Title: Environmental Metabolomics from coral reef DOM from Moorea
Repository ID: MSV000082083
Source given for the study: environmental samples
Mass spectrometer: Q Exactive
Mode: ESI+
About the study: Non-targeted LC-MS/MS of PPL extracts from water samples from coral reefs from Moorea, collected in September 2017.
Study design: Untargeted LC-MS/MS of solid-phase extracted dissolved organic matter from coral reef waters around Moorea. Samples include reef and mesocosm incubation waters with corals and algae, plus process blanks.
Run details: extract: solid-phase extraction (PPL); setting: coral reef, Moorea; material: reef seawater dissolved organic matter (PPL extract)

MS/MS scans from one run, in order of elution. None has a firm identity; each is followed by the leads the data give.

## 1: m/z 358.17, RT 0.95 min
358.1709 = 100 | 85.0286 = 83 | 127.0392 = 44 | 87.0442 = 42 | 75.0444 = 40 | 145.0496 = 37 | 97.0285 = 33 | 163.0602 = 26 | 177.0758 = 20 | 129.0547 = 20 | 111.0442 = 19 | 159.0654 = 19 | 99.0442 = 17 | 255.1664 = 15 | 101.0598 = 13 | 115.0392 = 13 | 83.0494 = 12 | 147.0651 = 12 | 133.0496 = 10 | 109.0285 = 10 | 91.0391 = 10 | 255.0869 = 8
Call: Small ions: 129.0547 C6H9O3+, 127.0392 C6H7O3+, 115.0392 C5H7O3+, 111.0442 C6H7O2+, 109.0285 C6H5O2+, 101.0598 C5H9O2+, 99.0442 C5H7O2+, 97.0285 C5H5O2+, 91.0391 C3H7O3+, 87.0442 C4H7O2+, 85.0286 C4H5O2+, 83.0494 C5H7O+, 75.0444 C3H7O2+.

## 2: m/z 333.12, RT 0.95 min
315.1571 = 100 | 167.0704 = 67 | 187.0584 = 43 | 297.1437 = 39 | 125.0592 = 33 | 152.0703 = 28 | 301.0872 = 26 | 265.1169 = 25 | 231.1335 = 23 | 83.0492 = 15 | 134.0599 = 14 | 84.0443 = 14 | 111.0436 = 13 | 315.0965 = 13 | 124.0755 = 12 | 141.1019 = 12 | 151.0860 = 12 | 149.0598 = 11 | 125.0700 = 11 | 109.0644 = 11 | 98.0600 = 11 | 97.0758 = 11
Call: Small ions: 98.0600 C5H8NO+, 97.0758 C5H9N2+, 84.0443 C4H6NO+, 83.0492 C5H7O+.

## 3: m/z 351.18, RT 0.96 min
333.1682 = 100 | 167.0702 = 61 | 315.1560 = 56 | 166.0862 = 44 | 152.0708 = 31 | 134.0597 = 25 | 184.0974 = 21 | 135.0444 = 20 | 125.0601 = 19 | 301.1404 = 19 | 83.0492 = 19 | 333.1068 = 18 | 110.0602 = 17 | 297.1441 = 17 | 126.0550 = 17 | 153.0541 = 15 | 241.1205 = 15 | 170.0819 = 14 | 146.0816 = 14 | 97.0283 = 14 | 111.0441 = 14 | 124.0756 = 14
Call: Small ions: 170.0819 C8H12NO3+, 152.0708 C8H10NO2+, 146.0816 C6H12NO3+, 126.0550 C6H8NO2+, 125.0601 C7H9O2+, 111.0441 C6H7O2+, 110.0602 C6H8NO+, 97.0283 C5H5O2+, 83.0492 C5H7O+.

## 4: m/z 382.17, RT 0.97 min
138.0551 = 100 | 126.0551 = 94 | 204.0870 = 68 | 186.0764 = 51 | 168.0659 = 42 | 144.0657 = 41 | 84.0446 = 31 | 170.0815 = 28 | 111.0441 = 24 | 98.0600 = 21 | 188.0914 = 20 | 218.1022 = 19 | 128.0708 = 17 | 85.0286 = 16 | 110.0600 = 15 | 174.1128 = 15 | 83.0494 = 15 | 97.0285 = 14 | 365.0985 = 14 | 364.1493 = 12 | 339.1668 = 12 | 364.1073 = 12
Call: Small ions: 174.1128 C8H16NO3+, 170.0815 C8H12NO3+, 168.0659 C8H10NO3+, 144.0657 C6H10NO3+, 138.0551 C7H8NO2+, 128.0708 C6H10NO2+, 126.0551 C6H8NO2+, 111.0441 C6H7O2+, 110.0600 C6H8NO+, 98.0600 C5H8NO+, 97.0285 C5H5O2+, 85.0286 C4H5O2+, 84.0446 C4H6NO+, 83.0494 C5H7O+. Possible markers: 84.0446 (glutamate or glutamine fragment).

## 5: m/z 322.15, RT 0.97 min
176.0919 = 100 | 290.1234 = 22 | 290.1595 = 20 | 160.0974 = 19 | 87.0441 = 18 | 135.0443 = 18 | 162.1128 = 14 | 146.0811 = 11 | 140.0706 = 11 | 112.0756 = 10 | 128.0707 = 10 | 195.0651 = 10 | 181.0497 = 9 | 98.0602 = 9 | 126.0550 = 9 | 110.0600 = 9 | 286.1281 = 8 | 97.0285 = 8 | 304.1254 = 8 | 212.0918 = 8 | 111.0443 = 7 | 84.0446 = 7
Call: Small ions: 162.1128 C7H16NO3+, 160.0974 C7H14NO3+, 146.0811 C6H12NO3+, 140.0706 C7H10NO2+, 128.0707 C6H10NO2+, 126.0550 C6H8NO2+, 112.0756 C6H10NO+, 111.0443 C6H7O2+, 110.0600 C6H8NO+, 98.0602 C5H8NO+, 97.0285 C5H5O2+, 87.0441 C4H7O2+, 84.0446 C4H6NO+.

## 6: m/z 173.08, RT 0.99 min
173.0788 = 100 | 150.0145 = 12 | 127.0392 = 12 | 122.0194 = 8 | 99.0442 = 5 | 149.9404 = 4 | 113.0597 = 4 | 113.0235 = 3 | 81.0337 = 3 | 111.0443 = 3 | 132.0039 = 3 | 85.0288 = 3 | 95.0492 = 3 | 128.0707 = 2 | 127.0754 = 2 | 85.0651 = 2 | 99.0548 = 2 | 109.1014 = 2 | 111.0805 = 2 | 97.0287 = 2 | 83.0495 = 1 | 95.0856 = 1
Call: Small ions: 128.0707 C6H10NO2+, 127.0754 C7H11O2+, 127.0392 C6H7O3+, 113.0597 C6H9O2+, 113.0235 C5H5O3+, 111.0805 C7H11O+, 111.0443 C6H7O2+, 99.0548 C4H7N2O+, 99.0442 C5H7O2+, 97.0287 C5H5O2+, 95.0856 C7H11+, 95.0492 C6H7O+, 85.0651 C5H9O+, 85.0288 C4H5O2+, 83.0495 C5H7O+, 81.0337 C5H5O+.

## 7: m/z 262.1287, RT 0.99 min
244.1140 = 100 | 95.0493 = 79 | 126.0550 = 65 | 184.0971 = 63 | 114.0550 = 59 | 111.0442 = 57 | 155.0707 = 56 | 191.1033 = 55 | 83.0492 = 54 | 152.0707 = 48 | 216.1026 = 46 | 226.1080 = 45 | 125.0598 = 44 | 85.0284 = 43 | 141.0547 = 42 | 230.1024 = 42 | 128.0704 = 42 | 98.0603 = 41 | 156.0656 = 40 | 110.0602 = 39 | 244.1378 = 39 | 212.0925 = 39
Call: Small ions: 156.0656 C7H10NO3+, 155.0707 C8H11O3+, 141.0547 C7H9O3+, 126.0550 C6H8NO2+, 125.0598 C7H9O2+, 114.0550 C5H8NO2+, 111.0442 C6H7O2+, 110.0602 C6H8NO+, 98.0603 C5H8NO+, 95.0493 C6H7O+, 85.0284 C4H5O2+, 83.0492 C5H7O+.

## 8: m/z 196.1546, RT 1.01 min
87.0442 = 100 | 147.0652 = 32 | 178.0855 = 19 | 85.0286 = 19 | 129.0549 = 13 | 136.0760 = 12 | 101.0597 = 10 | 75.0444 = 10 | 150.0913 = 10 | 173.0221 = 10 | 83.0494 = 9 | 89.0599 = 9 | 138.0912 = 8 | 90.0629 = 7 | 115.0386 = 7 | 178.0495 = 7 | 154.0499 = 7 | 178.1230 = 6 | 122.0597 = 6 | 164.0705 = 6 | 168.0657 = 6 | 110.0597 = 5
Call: Not annotated.
